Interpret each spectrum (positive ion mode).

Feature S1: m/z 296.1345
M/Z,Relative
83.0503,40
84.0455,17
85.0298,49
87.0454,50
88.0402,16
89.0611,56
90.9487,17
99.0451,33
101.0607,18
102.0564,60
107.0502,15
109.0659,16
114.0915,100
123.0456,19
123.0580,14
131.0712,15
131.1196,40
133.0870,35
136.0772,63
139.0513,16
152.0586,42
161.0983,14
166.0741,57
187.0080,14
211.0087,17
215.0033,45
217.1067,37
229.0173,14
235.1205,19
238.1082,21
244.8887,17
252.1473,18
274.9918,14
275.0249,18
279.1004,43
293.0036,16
Small ions: 131.0712 C6H11O3+, 114.0915 C6H12NO+, 101.0607 C5H9O2+, 99.0451 C5H7O2+, 88.0402 C3H6NO2+. No confident formula. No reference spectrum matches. Eluted at 0.6 min.

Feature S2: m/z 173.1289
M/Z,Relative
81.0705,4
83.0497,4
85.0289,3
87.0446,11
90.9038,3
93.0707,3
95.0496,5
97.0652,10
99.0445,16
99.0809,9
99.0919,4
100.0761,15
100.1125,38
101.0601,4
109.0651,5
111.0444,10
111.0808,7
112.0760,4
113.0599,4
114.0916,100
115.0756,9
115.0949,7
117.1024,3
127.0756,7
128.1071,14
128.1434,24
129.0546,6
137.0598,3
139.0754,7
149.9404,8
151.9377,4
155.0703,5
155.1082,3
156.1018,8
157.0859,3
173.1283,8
Likely formula C8H16N2O2 ([M+H]+, ion C8H17N2O2+). (p = 0.86). Eluted at 0.6 min.
Peak assignments: 87.0446: C4H7O2+ (loss of C4H10N2) | 95.0496: C6H7O+ (loss of C2H10N2O) | 97.0652: C6H9O+ (loss of C2H8N2O) | 99.0445: C5H7O2+ (loss of C3H10N2) | 99.0809: C6H11O+ (loss of C2H6N2O) | 100.0761: C5H10NO+ (loss of C3H7NO) | 100.1125: C6H14N+ (loss of C2H3NO2) | 101.0601: C5H9O2+ (loss of C3H8N2) | 109.0651: C7H9O+ (loss of CH8N2O) | 111.0808: C7H11O+ (loss of CH6N2O) | 114.0916: C6H12NO+ (loss of C2H5NO) | 115.0756: C6H11O2+ (loss of C2H6N2) | 127.0756: C7H11O2+ (loss of CH6N2) | 128.1071: C7H14NO+ (loss of CH3NO) | 156.1018: C8H14NO2+ (loss of NH3) | 173.1283: C8H17N2O2+ (precursor)

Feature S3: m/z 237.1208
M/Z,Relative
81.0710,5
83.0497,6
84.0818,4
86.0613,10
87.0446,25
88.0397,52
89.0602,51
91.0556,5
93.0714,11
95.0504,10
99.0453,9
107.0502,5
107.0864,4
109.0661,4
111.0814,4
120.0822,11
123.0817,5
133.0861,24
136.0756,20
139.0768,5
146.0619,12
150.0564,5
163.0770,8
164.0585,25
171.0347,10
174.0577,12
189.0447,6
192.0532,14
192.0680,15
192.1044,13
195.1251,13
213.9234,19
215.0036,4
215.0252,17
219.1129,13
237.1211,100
Tentative composition C10H18N2NaO3+. Eluted at 0.6 min.

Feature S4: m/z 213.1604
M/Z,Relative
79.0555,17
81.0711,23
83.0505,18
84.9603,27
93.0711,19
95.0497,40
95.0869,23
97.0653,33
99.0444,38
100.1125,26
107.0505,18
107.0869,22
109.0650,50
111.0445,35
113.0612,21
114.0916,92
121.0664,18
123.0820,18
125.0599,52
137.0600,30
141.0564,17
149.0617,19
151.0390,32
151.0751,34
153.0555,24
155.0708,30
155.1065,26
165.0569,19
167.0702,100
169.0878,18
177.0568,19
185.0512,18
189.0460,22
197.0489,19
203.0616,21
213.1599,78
Small ions: 125.0599 C7H9O2+, 114.0916 C6H12NO+, 111.0445 C6H7O2+, 109.0650 C7H9O+, 100.1125 C6H14N+, 99.0444 C5H7O2+, 97.0653 C6H9O+, 95.0497 C6H7O+. No confident formula. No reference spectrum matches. Eluted at 0.8 min.

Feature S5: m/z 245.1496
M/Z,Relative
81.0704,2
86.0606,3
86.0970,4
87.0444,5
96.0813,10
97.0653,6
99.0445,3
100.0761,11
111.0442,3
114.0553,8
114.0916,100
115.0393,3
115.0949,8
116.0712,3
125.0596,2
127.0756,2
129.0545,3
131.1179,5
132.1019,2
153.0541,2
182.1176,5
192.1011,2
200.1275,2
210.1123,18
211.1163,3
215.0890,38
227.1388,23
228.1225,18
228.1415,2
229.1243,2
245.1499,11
Likely formula C11H20N2O4 ([M+H]+, ion C11H21N2O4+). (p = 0.83). Eluted at 0.8 min.
Peak assignments: 86.0970: C5H12N+ (loss of C6H9NO4) | 87.0444: C4H7O2+ (loss of C7H14N2O2) | 96.0813: C6H10N+ (loss of C5H11NO4) | 97.0653: C6H9O+ (loss of C5H12N2O3) | 100.0761: C5H10NO+ (loss of C6H11NO3) | 114.0553: C5H8NO2+ (loss of C6H13NO2) | 114.0916: C6H12NO+ (loss of C5H9NO3) | 131.1179: C6H15N2O+ (loss of C5H6O3) | 182.1176: C10H16NO2+ (loss of CH5NO2) | 210.1123: C11H16NO3+ (loss of H2O + NH3) | 227.1388: C11H19N2O3+ (loss of H2O) | 228.1225: C11H18NO4+ (loss of NH3) | 245.1499: C11H21N2O4+ (precursor)

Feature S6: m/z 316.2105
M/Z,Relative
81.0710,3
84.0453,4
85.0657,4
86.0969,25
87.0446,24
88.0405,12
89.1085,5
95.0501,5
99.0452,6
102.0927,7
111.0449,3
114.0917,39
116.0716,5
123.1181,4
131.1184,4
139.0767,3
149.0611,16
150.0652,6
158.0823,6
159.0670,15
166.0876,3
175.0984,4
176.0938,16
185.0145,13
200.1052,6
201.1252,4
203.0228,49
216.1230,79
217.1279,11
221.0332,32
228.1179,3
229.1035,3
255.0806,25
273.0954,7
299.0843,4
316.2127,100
Tentative composition C16H30NO5+. This scan alone may not settle the call. Eluted at 0.9 min.

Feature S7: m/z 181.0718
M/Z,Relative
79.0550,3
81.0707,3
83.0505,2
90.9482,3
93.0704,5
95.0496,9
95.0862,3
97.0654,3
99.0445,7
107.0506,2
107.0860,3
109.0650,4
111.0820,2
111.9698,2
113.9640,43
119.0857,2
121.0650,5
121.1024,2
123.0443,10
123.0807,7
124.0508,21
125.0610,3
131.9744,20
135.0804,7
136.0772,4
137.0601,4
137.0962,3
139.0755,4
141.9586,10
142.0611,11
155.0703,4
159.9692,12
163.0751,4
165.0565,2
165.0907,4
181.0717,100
Tentative composition C7H9N4O2+. Eluted at 1.1 min.

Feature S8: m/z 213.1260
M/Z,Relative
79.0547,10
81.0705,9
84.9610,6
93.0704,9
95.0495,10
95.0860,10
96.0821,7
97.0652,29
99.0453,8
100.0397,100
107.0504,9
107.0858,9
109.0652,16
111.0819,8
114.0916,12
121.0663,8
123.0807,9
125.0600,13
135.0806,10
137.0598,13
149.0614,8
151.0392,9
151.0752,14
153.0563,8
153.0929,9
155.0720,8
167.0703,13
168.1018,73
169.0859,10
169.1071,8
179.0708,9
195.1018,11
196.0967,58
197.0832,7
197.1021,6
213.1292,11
Small ions: 135.0806 C9H11O+, 123.0807 C8H11O+, 109.0652 C7H9O+, 107.0858 C8H11+, 97.0652 C6H9O+, 95.0860 C7H11+, 95.0495 C6H7O+, 93.0704 C7H9+, 81.0705 C6H9+, 79.0547 C6H7+. No confident formula. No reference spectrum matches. Eluted at 1.2 min.

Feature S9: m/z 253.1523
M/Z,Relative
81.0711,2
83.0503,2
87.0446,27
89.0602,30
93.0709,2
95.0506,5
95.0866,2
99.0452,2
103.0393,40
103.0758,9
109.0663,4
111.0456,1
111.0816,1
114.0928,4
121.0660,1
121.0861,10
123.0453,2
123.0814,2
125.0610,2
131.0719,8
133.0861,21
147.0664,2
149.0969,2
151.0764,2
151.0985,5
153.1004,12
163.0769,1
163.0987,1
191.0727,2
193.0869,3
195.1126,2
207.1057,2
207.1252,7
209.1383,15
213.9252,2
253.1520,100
Tentative composition C11H22N2NaO3+. Another ion of the same compound would help confirm this. (p = 0.78). Eluted at 1.2 min.
Peak assignments: 83.0503: C5H7O+ (loss of C6H15N2NaO2) | 87.0446: C4H7O2+ (loss of C7H15N2NaO) | 93.0709: C7H9+ (loss of C4H13N2NaO3) | 95.0866: C7H11+ (loss of C4H11N2NaO3) | 99.0452: C5H7O2+ (loss of C6H15N2NaO) | 103.0393: C4H7O3+ (loss of C7H15N2Na) | 103.0758: C5H11O2+ (loss of C6H11N2NaO) | 121.0861: C5H13O3+ (loss of C6H9N2Na) | 123.0453: C7H7O2+ (loss of C4H15N2NaO) | 149.0969: C10H13O+ (loss of CH9N2NaO2) | 151.0764: C9H11O2+ (loss of C2H11N2NaO) | 153.1004: C6H14N2NaO+ (loss of C5H8O2) | 253.1520: C11H22N2NaO3+ (precursor)

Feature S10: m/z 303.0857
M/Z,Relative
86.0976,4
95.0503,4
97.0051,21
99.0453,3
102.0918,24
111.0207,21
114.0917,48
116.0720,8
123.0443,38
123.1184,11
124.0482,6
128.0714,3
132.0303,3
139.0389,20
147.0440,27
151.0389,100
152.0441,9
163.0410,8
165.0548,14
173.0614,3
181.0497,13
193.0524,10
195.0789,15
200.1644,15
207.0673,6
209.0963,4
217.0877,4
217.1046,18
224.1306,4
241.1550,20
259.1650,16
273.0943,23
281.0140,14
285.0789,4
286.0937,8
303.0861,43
Ion formula C16H15O6+; adduct and structure open. Eluted at 1.3 min.

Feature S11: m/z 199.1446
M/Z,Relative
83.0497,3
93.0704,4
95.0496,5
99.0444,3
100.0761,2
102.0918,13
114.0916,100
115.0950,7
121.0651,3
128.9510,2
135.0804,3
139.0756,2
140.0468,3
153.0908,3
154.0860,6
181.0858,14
Tentative composition C10H19N2O2+. (p = 0.59). Eluted at 1.3 min.
Peak assignments: 95.0496: C6H7O+ (loss of C4H12N2O) | 102.0918: C5H12NO+ (loss of C5H7NO) | 114.0916: C6H12NO+ (loss of C4H7NO) | 154.0860: C8H12NO2+ (loss of C2H7N)

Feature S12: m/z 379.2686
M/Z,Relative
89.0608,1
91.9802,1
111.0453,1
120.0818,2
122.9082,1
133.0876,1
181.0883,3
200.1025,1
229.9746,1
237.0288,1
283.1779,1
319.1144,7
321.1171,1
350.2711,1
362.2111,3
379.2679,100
Ion formula C18H36N4NaO3+; adduct and structure open. Another ion of the same compound would help confirm this. Eluted at 1.3 min.

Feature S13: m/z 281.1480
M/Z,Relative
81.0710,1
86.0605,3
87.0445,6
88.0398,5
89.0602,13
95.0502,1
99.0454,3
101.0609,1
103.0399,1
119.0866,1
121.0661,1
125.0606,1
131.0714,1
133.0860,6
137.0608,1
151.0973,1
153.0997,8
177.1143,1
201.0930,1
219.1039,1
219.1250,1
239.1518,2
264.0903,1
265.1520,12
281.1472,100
Small ions: 103.0399 C4H7O3+, 89.0602 C4H9O2+, 88.0398 C3H6NO2+, 87.0445 C4H7O2+, 86.0605 C4H8NO+. Possible markers: 89.0602 (polyethylene glycol unit). No confident formula. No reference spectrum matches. Eluted at 1.4 min.

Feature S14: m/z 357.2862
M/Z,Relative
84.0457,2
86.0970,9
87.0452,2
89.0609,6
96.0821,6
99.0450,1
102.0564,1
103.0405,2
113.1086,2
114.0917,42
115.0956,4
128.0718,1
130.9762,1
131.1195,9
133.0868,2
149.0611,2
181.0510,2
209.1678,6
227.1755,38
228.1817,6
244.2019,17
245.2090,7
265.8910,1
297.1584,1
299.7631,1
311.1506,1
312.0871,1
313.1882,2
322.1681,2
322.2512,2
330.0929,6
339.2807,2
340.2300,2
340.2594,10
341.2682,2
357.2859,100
Tentative composition C18H37N4O3+. This scan alone may not settle the call. (p = 0.78). Eluted at 1.5 min.
Peak assignments: 86.0970: C5H12N+ | 87.0452: C4H7O2+ | 114.0917: C6H12NO+ | 227.1755: C12H23N2O2+ (loss of C6H14N2O) | 244.2019: C12H26N3O2+ (loss of C6H11NO) | 322.2512: C18H32N3O2+ (loss of H2O + NH3) | 340.2594: C18H34N3O3+ (loss of NH3) | 357.2859: C18H37N4O3+ (precursor)

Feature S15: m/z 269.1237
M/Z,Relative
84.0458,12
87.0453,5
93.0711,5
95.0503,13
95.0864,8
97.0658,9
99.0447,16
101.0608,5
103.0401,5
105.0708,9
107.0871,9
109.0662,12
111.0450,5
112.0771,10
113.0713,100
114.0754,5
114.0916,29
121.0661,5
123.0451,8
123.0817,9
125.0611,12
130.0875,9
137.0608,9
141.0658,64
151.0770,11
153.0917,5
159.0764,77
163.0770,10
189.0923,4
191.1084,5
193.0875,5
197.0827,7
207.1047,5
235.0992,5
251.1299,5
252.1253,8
Small ions: 159.0764 C6H11N2O3+, 141.0658 C6H9N2O2+, 114.0916 C6H12NO+, 113.0713 C5H9N2O+. Formula candidates: C11H17N4O4+ 0.26. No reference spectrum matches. Eluted at 1.5 min.

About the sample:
Source given for the study: environmental samples
Instrument: Q Exactive
Study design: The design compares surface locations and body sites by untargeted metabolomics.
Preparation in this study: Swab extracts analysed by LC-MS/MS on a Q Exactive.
Material: car surface swab
Title: MS Human habitat Group 3
Repository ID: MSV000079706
